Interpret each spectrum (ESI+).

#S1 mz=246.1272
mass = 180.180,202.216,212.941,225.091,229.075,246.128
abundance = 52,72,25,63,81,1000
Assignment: Ion formula probably C18H16N+. A better scan would help confirm this. Retention time: 274 s.

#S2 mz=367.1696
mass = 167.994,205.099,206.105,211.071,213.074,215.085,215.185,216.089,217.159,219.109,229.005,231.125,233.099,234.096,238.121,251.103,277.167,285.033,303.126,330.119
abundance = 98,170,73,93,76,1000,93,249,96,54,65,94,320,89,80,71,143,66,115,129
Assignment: Ion formula probably C26H23O2+. Another ion of the same compound would help confirm this. Much of the strong signal is not assigned to this ion. Retention time: 442 s.

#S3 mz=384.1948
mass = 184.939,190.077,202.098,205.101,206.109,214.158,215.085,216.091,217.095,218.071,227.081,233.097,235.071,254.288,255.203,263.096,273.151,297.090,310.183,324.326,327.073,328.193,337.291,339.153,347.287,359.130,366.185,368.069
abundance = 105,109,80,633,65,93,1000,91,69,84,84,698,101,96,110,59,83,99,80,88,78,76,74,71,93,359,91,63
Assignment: Ion formula probably C26H26NO2+. (p = 0.77). Retention time: 442 s.
Fragment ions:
190.077 C15H10+•
205.101 C16H13+ (C10H13NO2 lost)
214.158 C15H20N+ (C11H6O2 lost)
215.085 C17H11+ (C9H15NO2 lost)
233.097 C17H13O+ (C9H13NO lost)
297.090 C21H13O2+ (C5H13N lost)
366.185 C26H24NO+ (H2O lost)

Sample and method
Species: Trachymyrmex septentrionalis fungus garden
Instrument: maXis
Method: C18 reversed phase, ESI, maXis Q-TOF
Extract: dichloromethane/methanol
Material: fungus garden
Study: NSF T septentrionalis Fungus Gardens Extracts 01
